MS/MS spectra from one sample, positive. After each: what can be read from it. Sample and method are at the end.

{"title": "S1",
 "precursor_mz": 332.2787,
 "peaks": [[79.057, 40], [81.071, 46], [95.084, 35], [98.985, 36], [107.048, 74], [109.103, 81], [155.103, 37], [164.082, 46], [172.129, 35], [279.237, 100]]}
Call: Composition C18H38NO4+; not identified further. This scan alone may not settle the call. Elutes at 5.6 min.

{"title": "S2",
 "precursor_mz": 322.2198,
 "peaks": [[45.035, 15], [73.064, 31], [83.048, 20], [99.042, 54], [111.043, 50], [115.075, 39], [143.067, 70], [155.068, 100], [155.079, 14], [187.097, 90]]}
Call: By mass alone: 45.035 C2H5O+. Elutes at 5.4 min.

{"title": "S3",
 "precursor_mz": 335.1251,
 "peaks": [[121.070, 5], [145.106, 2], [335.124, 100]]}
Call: Composition C19H20NaO4+; not identified further. This ion alone may not settle the call. Elutes at 5.6 min.

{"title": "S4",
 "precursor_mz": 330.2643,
 "peaks": [[91.055, 41, "C7H7+"], [98.985, 56], [105.070, 80, "C8H9+"], [107.049, 52, "C7H7O+"], [121.064, 36, "C8H9O+"], [133.064, 69, "C9H9O+ (loss of C9H27NO3)"], [133.105, 21], [163.074, 100], [189.094, 23], [277.211, 30]]}
Call: Tentative composition C18H36NO4+. Elutes at 5.6 min.

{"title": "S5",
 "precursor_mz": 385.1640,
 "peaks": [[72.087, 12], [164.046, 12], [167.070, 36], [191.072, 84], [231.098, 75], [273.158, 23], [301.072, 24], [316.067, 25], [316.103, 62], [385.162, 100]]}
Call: Tentative composition C22H25O6+. This ion alone may not settle the call. Elutes at 5.3 min.

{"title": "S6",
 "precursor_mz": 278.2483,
 "peaks": [[67.056, 83, "C5H7+"], [79.054, 48, "C6H7+ (loss of C12H25NO)"], [81.071, 90, "C6H9+ (loss of C12H23NO)"], [91.053, 41, "C7H7+ (loss of C11H25NO)"], [93.071, 41, "C7H9+ (loss of C11H23NO)"], [95.085, 100, "C7H11+ (loss of C11H21NO)"], [109.102, 46, "C8H13+ (loss of C10H19NO)"], [149.023, 36], [261.213, 45], [278.250, 36, "C18H32NO+ precursor"]]}
Call: A weak lead: FA 18:3 amide, C18H31NO, [M+H]+. Elutes at 5.5 min.

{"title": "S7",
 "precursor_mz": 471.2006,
 "peaks": [[167.070, 19, "C9H11O3+"], [203.105, 41, "C13H15O2+"], [221.119, 19, "C13H17O3+"], [291.094, 34], [305.089, 16], [319.094, 27], [337.103, 42], [351.123, 100, "C21H19O5+ (loss of C5H12O3)"], [354.107, 14], [453.153, 19]]}
Call: Tentative composition C26H31O8+. This scan alone may not settle the call. Elutes at 5.3 min.

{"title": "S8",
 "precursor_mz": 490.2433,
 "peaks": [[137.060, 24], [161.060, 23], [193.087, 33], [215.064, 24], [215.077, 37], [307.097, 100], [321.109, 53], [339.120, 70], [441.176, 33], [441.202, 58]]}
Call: Tentative composition C26H36NO8+. This ion alone may not settle the call. Some main peaks are unassigned, so the spectrum may be mixed. Elutes at 5.5 min.

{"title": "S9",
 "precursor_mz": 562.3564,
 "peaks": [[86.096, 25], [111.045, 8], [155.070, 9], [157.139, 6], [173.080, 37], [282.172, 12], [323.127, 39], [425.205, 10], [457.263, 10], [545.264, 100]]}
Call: By mass alone: 86.096 C5H12N+. Elutes at 5.6 min.

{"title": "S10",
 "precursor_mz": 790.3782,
 "peaks": [[105.070, 27, "C8H9+"], [121.065, 9, "C8H9O+"], [129.054, 1], [147.065, 3], [267.121, 12, "C14H19O5+"], [281.102, 3], [369.168, 3], [387.178, 100], [388.185, 1], [404.206, 23]]}
Call: C44H56NO12+; most likely C22H26O6 as [2M+NH4]+. No structure assigned. This ion alone may not settle the call. Elutes at 5.4 min.

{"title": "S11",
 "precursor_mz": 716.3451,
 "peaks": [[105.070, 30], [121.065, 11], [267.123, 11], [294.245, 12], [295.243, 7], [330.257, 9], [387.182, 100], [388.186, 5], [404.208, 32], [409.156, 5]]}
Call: Formula candidates: C41H50NO10+, score 0.20; C34H54NO15+, score 0.12. Elutes at 5.5 min.

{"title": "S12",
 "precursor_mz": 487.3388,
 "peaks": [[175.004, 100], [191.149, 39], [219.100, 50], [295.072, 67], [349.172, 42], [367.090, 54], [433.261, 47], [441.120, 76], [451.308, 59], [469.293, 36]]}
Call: No confident match or formula. Elutes at 5.3 min.

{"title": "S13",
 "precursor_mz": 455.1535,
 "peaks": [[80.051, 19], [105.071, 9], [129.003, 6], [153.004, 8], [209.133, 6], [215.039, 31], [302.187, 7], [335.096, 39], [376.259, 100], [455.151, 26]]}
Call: By mass alone: 80.051 C5H6N+. Elutes at 5.5 min.

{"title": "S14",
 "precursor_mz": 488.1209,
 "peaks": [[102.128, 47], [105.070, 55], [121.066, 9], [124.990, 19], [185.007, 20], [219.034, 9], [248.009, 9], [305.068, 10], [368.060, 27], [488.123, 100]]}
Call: By mass alone: 102.128 C6H16N+. Formula candidates: C20H26NO11S+, score 0.39. Elutes at 5.5 min.

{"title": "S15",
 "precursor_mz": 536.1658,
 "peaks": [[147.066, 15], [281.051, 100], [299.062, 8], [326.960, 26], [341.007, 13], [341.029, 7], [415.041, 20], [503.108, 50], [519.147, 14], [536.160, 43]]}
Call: Reads as siloxane background ion. Elutes at 5.6 min.

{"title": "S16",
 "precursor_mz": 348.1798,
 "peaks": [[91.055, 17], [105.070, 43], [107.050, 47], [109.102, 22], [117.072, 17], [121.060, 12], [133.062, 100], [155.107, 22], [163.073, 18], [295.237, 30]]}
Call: Composition C19H26NO5+; not identified further. This scan alone may not settle the call. Some main peaks are unassigned, so the spectrum may be mixed. Elutes at 5.7 min.

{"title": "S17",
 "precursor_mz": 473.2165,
 "peaks": [[131.049, 29, "C9H7O+"], [133.065, 24, "C9H9O+"], [137.061, 34, "C8H9O2+"], [147.052, 33], [193.084, 100, "C11H13O3+"], [215.069, 42, "C13H11O3+"], [307.087, 92], [307.102, 84], [339.121, 36, "C20H19O5+ (loss of C6H14O3)"], [357.131, 63, "C20H21O6+ (loss of C6H12O2)"]]}
Call: Tentative composition C26H33O8+. This scan alone may not settle the call. Elutes at 5.5 min.

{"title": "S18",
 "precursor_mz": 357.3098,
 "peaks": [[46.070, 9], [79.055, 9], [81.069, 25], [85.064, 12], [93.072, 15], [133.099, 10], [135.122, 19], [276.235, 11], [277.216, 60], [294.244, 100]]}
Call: By mass alone: 93.072 C7H9+, 79.055 C6H7+. Formula candidates: C20H41N2O3+, score 0.27. Elutes at 5.3 min.

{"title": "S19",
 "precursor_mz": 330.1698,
 "peaks": [[91.055, 29, "C7H7+"], [105.070, 84, "C8H9+"], [107.051, 61, "C7H7O+"], [121.066, 43, "C8H9O+"], [133.065, 100, "C9H9O+ (loss of C10H15NO3)"], [159.080, 18, "C11H11O+ (loss of C8H13NO3)"], [163.075, 80, "C10H11O2+ (loss of C9H13NO2)"], [177.091, 17, "C11H13O2+ (loss of C8H11NO2)"], [189.091, 45, "C12H13O2+ (loss of C7H11NO2)"], [330.170, 16, "C19H24NO4+ precursor"]]}
Call: Tentatively c1cc(OCC2CO2)ccc1Cc1ccc(OCC2CO2)cc1 or a related isomer (C19H20O4, [M+NH4]+). Elutes at 5.6 min.
Possible structures for C19H20O4 [M+NH4]+ (probability): c1cc(OCC2CO2)ccc1Cc1ccc(OCC2CO2)cc1, p=0.30; c1ccc(OCC2CO2)c(Cc2ccccc2OCC2CO2)c1, p=0.12; c1ccc(OCC2CO2)c(Cc2ccc(OCC3CO3)cc2)c1, p=0.07; other, p=0.51

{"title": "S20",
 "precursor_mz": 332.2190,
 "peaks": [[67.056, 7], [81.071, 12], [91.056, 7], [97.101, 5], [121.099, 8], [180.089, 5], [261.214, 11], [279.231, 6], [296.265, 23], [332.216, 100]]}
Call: By mass alone: 97.101 C7H13+, 81.071 C6H9+, 67.056 C5H7+. Elutes at 5.3 min.

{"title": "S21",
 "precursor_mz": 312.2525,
 "peaks": [[81.069, 38, "C6H9+"], [91.053, 13, "C7H7+"], [93.069, 19, "C7H9+"], [95.084, 17, "C7H11+"], [107.085, 20, "C8H11+"], [109.103, 14, "C8H13+"], [121.100, 13], [123.081, 17, "C8H11O+ (loss of C10H23NO2)"], [277.213, 100], [295.225, 44, "C18H31O3+ (loss of NH3)"]]}
Call: Composition C18H34NO3+; not identified further. Elutes at 5.4 min.

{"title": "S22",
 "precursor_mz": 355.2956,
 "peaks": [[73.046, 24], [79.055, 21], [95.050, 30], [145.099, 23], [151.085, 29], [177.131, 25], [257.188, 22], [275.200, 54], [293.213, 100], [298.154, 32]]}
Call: Tentative composition C20H39N2O3+. This ion alone may not settle the call. Some main peaks are unassigned, so the spectrum may be mixed. Elutes at 5.6 min.

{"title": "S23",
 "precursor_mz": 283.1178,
 "peaks": [[65.042, 4], [67.057, 6], [91.054, 47, "C7H7+ (loss of C7H12O6)"], [119.049, 100, "C8H7O+ (loss of C6H12O5)"], [149.020, 10], [149.029, 10]]}
Call: Tentative composition C14H19O6+. Elutes at 5.3 min.

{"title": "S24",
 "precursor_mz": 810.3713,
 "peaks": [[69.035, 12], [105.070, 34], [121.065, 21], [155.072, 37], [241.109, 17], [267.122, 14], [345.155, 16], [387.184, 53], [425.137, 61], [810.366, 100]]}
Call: Unassigned. Elutes at 5.5 min.

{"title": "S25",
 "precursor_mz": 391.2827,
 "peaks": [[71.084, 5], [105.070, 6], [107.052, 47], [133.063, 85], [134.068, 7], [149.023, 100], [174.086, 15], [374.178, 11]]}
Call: Tentative composition C22H40NaO4+. Elutes at 5.6 min.

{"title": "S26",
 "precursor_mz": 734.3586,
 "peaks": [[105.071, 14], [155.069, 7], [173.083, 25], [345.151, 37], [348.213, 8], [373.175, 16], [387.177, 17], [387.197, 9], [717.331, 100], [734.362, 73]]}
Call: Precursor loses NH3 to 717.331. Formula candidates: C34H56NO16+, score 0.52; C47H48N3O5+, score 0.14; C41H52NO11+, score 0.14. If right, neutral C34H52O16, [M+NH4]+. Assuming C34H56NO16+: assigned ions: 717.331 C34H53O16+, 387.197 C26H27O3+, 345.151 C23H21O3+, 173.083 C8H13O4+, 155.069 C8H11O3+, 105.071 C8H9+. Elutes at 5.5 min.

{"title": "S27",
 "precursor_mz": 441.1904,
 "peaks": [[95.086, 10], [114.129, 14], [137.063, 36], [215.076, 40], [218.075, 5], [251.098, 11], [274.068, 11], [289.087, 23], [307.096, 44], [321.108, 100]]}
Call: Tentative composition C25H29O7+. This scan alone may not settle the call. Some main peaks are unassigned, so the spectrum may be mixed. Elutes at 5.6 min.

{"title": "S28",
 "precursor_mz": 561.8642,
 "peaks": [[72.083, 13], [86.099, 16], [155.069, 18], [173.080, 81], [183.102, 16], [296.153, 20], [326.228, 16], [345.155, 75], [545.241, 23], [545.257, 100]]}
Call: By mass alone: 86.099 C5H12N+, 72.083 C4H10N+. Elutes at 5.3 min.

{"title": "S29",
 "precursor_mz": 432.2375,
 "peaks": [[46.069, 17], [93.071, 9, "C7H9+"], [105.070, 100, "C8H9+"], [121.066, 33, "C8H9O+"], [129.055, 5, "C6H9O3+"], [147.065, 5, "C6H11O4+"], [267.121, 16, "C14H19O5+ (loss of C10H15NO)"], [376.256, 6], [387.178, 35, "C22H27O6+ (loss of C2H7N)"], [432.237, 15, "C24H34NO6+ precursor"]]}
Call: Tentative composition C24H34NO6+. Elutes at 5.4 min.

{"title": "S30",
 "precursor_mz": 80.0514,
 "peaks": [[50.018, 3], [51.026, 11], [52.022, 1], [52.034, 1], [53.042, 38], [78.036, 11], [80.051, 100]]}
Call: Composition C5H6N+; not identified further. Elutes at 5.6 min.

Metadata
Mass spectrometer: TripleTOF 5600
Sample metadata: method: positive mode, TripleTOF 5600; run type: pooled QC
Title: Nitrogen deposition soil samples
